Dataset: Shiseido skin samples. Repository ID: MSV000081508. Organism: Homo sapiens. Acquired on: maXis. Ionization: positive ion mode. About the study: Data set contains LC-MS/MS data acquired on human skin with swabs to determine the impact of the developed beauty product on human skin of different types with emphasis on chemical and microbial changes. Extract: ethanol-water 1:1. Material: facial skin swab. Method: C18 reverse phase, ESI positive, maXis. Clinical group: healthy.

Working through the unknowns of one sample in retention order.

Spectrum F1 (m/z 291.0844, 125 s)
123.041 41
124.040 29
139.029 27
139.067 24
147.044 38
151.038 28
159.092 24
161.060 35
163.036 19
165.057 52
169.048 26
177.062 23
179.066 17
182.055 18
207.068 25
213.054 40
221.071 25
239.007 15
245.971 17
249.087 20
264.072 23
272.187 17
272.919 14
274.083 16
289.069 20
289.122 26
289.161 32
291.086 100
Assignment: Ion formula C15H15O6+; adduct and structure open. A better scan would help confirm this.

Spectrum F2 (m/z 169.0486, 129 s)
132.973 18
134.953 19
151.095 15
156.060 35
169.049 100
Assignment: Tentative composition C8H9O4+. A better scan would help confirm this.

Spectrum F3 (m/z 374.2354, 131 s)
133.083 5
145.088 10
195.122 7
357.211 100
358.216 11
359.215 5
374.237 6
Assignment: Likely formula C15H32O9 ([M+NH4]+, ion C15H36NO9+). Likely class: Glycerolipids. A better scan would help confirm this.
Structure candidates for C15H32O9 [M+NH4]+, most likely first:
- OCCOCCOCCOCCOCC(O)COCCOCCO (in silico) (5%)
- 1,3-bis[2-[2-(2-hydroxyethoxy)ethoxy]ethoxy]propan-2-ol, OCCOCCOCCOCC(O)COCCOCCOCCO (5%)
- OCCOCCOCCOCCOCCOCC(O)COCCO (in silico) (3%)
- not listed (87%)
Peak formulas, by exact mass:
- 195.122 = C8H19O5+
- 357.211 = C15H33O9+ loss of NH3
- 374.237 = precursor

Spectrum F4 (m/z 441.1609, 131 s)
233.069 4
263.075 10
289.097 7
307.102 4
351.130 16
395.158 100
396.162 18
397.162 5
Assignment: Losses from the precursor: CH2O2 to 395.158. Ranked ion formulas (unconfirmed): C22H25N4O4S+, score 0.12. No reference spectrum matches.

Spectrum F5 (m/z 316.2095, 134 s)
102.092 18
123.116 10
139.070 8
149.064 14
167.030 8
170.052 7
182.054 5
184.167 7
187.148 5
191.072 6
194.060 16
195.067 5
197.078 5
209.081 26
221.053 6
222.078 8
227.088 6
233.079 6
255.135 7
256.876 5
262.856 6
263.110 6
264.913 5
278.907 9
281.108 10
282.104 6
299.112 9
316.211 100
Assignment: Tentative composition C16H30NO5+. A better scan would help confirm this.

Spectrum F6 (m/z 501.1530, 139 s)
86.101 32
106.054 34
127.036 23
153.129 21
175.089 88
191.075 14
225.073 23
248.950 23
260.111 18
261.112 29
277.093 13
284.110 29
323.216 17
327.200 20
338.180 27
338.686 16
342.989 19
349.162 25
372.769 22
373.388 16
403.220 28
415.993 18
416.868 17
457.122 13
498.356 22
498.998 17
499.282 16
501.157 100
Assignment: Tentative composition C20H30NaO13+. This ion alone may not settle the call. Some main peaks are unassigned, so the spectrum may be mixed.

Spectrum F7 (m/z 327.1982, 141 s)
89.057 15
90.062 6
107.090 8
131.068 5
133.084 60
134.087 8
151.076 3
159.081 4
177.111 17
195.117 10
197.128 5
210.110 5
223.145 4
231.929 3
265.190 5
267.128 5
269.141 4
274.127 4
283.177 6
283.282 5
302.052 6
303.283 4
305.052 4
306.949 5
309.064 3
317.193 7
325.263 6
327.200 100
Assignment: [M+H]+ of C14H30O8, probably heptaethylene glycol, OCCOCCOCCOCCOCCOCCOCCO. Likely class: Organooxygen compounds. A better scan would help confirm this.
Structure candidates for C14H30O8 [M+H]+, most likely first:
- heptaethylene glycol, OCCOCCOCCOCCOCCOCCOCCO (78%)
- not listed (22%)
Peak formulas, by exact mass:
- 133.084 = C6H13O3+ (piece *CCOCCOCCO)
- 151.076 = C9H11O2+
- 159.081 = C11H11O+
- 177.111 = C8H17O4+ (piece *CCOCCOCCOCCO)
- 283.177 = C12H27O7+ loss of C2H4O
- 327.200 = precursor

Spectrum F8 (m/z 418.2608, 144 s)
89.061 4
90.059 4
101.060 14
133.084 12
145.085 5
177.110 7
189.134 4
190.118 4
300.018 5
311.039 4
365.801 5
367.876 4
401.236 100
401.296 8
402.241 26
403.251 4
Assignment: Tentative composition C17H40NO10+. This ion alone may not settle the call.
Peak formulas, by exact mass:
- 89.061 = C4H9O2+
- 101.060 = C5H9O2+
- 133.084 = C6H13O3+
- 145.085 = C7H13O3+
- 177.110 = C8H17O4+
- 401.236 = C17H37O10+ loss of NH3

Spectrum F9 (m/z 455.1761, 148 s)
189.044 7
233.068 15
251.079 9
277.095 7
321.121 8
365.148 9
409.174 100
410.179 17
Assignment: Losses from the precursor: CH2O2 to 409.174. Ranked ion formulas (unconfirmed): C23H27N4O4S+, score 0.14. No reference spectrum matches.

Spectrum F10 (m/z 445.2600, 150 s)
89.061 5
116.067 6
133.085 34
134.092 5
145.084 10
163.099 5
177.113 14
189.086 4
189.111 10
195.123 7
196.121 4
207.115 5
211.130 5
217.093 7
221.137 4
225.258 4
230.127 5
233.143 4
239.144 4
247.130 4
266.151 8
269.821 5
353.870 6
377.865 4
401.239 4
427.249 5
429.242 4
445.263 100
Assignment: Tentative composition C19H41O11+. A better scan would help confirm this.
Structure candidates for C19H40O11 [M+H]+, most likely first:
- OCCOCCOCCOCCOCCOCCOCCOCCOCCOCO (28%)
- COC(O)COCCOCCOCCOCCOCCOCCOCCOCCO (5%)
- OCCOCCOCCOCC(COCCOCCOCCO)OCCOCCO (4%)
- not listed (63%)
Peak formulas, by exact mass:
- 89.061 = C4H9O2+
- 133.085 = C6H13O3+
- 145.084 = C7H13O3+
- 177.113 = C8H17O4+
- 189.111 = C9H17O4+
- 195.123 = C8H19O5+
- 207.115 = C16H15+
- 221.137 = C10H21O5+
- 225.258 = C16H33+
- 239.144 = C17H19O+
- 401.239 = C17H37O10+ loss of C2H4O
- 427.249 = C19H39O10+ loss of H2O
- 445.263 = precursor

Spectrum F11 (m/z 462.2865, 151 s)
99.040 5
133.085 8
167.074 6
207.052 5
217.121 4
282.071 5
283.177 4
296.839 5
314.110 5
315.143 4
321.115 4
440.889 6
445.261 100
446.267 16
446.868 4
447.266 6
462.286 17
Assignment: Likely formula C19H40O11 ([M+NH4]+, ion C19H44NO11+). A better scan would help confirm this.
Peak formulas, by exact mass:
- 133.085 = C6H13O3+
- 207.052 = C7H11O7+
- 217.121 = C14H17O2+
- 283.177 = C12H27O7+
- 445.261 = C19H41O11+ loss of NH3

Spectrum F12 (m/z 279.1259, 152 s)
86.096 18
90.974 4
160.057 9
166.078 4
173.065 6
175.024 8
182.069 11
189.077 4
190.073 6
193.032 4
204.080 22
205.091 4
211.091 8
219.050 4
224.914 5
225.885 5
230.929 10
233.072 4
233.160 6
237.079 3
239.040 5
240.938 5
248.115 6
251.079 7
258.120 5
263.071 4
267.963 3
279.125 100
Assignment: Losses from the precursor: C3H6 to 237.079. Fragments with one fitting formula: 86.096 C5H12N+. No formula scored well. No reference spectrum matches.

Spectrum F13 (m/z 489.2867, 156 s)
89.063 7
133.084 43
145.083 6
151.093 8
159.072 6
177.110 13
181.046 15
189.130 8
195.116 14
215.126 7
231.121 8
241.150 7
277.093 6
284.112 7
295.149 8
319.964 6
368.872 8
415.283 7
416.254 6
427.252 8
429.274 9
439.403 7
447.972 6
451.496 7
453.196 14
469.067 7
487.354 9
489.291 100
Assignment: Tentative composition C21H45O12+. A better scan would help confirm this.

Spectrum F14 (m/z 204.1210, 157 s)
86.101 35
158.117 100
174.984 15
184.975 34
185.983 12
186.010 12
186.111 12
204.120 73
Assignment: Losses from the precursor: H2O to 186.111, CH2O2 to 158.117. No formula scored well. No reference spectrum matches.

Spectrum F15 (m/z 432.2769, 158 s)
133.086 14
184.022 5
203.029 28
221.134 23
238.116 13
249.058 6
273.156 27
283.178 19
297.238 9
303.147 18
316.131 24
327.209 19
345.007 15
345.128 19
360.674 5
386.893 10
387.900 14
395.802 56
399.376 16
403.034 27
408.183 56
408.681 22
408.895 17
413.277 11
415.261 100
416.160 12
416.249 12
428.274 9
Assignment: Tentative composition C18H42NO10+. A better scan would help confirm this. Some main peaks are unassigned, so the spectrum may be mixed.

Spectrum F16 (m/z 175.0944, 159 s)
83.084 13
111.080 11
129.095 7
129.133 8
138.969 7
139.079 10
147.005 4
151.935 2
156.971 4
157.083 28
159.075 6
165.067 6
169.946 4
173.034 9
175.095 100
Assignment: Tentative composition C8H15O4+. A better scan would help confirm this.

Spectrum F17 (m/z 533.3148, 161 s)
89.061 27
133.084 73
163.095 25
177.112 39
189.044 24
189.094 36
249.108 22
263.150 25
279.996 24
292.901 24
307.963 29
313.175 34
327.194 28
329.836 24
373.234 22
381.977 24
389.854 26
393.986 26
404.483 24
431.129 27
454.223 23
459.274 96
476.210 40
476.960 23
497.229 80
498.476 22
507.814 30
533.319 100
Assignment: Tentative composition C23H49O13+. A better scan would help confirm this. Some main peaks are unassigned, so the spectrum may be mixed.

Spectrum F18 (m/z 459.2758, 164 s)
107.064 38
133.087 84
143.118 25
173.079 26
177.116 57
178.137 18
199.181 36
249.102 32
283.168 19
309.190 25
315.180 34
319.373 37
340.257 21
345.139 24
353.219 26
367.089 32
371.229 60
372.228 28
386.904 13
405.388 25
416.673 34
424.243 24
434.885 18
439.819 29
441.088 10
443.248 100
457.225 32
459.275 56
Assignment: Ion formula C20H43O11+; adduct and structure open. A better scan would help confirm this.

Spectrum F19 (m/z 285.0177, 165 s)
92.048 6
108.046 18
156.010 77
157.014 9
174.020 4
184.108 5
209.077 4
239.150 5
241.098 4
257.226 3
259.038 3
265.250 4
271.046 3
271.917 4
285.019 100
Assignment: [M+H]+ of C10H9ClN4O2S, probably Sulfachloropyridazine, Nc1ccc(S(=O)(=O)Nc2ccc(Cl)nn2)cc1. Likely class: Benzene and substituted derivatives.
Structure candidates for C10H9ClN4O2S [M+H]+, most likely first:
- Sulfachloropyridazine, Nc1ccc(S(=O)(=O)Nc2ccc(Cl)nn2)cc1 (78%)
- Sulfaclozine, Nc1ccc(S(=O)(=O)Nc2cncc(Cl)n2)cc1 (5%)
- not listed (17%)
Peak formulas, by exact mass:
- 92.048 = C6H6N+ (piece *c1ccc(N)cc1)
- 108.046 = C6H6NO+
- 285.019 = precursor
